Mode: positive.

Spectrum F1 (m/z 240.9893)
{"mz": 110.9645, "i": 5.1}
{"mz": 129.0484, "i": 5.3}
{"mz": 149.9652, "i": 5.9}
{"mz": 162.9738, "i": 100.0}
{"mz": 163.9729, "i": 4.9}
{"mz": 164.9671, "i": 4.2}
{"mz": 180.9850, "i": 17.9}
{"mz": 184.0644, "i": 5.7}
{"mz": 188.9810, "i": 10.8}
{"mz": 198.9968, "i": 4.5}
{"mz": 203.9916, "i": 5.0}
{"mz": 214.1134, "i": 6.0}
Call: Likely inorganic or metal-containing ion. Estimated probability 0.80. tR 95 s.

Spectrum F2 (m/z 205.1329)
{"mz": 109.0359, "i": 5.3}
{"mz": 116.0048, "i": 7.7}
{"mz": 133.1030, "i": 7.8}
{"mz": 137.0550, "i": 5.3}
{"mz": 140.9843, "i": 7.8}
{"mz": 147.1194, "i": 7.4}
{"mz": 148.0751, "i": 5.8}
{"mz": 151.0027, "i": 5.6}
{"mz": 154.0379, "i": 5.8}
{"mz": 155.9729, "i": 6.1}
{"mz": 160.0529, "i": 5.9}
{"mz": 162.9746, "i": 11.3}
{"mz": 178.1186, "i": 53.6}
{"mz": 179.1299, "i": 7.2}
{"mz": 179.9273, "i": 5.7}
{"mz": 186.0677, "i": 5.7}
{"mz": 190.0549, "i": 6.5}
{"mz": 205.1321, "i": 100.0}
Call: Ion formula probably C10H18N2NaO+. A better scan would help confirm this. tR 177 s.

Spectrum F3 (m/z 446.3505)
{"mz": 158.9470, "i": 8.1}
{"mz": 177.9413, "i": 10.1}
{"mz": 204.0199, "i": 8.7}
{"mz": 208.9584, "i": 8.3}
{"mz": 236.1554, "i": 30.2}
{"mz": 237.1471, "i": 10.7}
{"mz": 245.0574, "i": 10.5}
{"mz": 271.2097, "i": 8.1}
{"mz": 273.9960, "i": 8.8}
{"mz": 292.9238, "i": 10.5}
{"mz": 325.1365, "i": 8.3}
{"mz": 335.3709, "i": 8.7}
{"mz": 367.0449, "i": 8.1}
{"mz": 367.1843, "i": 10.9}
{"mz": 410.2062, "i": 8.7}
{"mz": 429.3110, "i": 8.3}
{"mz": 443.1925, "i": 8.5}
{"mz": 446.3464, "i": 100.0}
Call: Ion formula probably C24H48NO6+. A better scan would help confirm this. tR 272 s.

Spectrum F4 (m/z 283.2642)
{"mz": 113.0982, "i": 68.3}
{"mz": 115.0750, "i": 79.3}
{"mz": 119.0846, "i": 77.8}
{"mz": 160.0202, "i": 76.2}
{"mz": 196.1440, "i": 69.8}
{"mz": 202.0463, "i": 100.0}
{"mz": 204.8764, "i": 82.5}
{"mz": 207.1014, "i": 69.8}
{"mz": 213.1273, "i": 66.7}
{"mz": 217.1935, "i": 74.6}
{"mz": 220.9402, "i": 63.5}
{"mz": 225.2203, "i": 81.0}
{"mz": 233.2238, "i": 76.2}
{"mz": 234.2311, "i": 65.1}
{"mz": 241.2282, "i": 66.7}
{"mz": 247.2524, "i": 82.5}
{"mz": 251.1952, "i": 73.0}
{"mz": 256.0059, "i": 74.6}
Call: Ion formula probably C18H35O2+. A better scan would help confirm this. Much of the strong signal is not assigned to this ion. tR 429 s.

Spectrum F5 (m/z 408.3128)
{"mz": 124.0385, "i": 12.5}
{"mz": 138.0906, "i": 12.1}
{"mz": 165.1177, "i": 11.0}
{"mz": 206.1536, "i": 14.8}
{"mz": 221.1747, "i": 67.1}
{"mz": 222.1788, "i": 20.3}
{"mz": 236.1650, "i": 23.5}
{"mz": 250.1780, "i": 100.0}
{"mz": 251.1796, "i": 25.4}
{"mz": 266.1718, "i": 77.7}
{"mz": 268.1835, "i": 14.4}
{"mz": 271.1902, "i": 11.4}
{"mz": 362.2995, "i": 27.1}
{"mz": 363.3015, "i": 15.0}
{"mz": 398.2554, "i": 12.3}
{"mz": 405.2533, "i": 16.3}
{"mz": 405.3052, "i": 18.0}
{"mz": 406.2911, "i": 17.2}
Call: Ion formula probably C24H42NO4+. Estimated probability 0.69. tR 521 s.
Fragment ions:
- 124.0385 = C6H6NO2+
- 138.0906 = C8H12NO+
- 206.1536 = C13H20NO+
- 221.1747 = C11H25O4+
- 236.1650 = C14H22NO2+
- 250.1780 = C15H24NO2+
- 266.1718 = C15H24NO3+
- 271.1902 = C15H27O4+

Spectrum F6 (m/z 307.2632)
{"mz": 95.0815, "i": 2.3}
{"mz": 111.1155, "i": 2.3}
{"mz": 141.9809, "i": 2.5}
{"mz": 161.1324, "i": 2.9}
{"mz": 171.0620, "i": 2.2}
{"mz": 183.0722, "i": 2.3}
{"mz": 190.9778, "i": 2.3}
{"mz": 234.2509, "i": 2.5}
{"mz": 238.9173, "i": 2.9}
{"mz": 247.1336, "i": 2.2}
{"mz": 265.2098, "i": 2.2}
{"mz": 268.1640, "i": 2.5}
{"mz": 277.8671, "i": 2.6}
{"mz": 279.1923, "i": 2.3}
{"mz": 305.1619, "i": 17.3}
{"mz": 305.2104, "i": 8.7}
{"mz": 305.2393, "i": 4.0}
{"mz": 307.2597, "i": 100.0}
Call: Ion formula probably C20H35O2+. A better scan would help confirm this. tR 561 s.

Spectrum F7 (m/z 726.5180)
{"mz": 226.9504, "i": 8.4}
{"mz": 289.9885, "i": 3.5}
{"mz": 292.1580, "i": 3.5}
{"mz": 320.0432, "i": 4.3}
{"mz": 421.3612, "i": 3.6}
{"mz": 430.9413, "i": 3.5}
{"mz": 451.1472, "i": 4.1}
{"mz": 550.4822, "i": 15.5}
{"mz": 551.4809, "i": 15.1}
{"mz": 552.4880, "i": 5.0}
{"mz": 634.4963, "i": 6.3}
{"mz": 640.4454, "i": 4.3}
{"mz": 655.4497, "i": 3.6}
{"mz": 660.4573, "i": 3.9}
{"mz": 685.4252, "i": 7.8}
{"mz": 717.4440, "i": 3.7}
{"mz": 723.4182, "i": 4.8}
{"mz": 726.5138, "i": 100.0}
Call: Ion formula probably C38H73NNaO10+. This ion alone may not settle the call. tR 581 s.

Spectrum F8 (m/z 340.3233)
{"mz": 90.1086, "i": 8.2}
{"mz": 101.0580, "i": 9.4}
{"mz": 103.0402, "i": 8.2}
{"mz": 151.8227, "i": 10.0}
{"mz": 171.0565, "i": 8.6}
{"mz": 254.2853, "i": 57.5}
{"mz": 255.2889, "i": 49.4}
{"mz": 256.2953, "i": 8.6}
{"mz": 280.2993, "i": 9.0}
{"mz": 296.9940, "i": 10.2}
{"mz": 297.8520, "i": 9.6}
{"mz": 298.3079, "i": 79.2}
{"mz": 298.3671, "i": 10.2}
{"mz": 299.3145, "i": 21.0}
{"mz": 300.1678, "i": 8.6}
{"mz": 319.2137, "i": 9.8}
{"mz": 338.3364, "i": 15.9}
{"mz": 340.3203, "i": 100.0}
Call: Ion formula probably C21H42NO2+. Estimated probability 0.62. tR 604 s.
Fragment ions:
- 101.0580 = C5H9O2+
- 254.2853 = C17H36N+ loss of C4H6O2
- 280.2993 = C19H38N+ loss of C2H4O2
- 298.3079 = C19H40NO+ loss of C2H2O
- 340.3203 = C21H42NO2+ (precursor)

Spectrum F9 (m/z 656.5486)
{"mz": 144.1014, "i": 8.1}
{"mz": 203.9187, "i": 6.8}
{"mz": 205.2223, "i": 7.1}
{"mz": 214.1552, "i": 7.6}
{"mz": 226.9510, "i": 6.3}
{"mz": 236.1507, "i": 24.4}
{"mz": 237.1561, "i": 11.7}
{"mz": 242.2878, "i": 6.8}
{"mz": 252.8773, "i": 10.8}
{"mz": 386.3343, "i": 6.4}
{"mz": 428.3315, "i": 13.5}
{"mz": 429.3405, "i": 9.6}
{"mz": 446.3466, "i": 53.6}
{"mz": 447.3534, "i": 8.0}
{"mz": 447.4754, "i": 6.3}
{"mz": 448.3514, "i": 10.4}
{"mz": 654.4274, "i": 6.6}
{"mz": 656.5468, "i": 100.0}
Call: Ion formula probably C38H74NO7+. tR 738 s.
Fragment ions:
- 144.1014 = C7H14NO2+
- 236.1507 = C10H22NO5+
- 446.3466 = C24H48NO6+
- 656.5468 = C38H74NO7+ (precursor)

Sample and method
Species: Cyanobacteria
Instrument: maXis
Preparation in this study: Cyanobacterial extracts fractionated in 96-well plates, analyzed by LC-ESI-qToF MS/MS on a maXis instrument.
Run details: method: LC-ESI-qToF MS/MS, maXis
Title: Cyanobacteria
Repository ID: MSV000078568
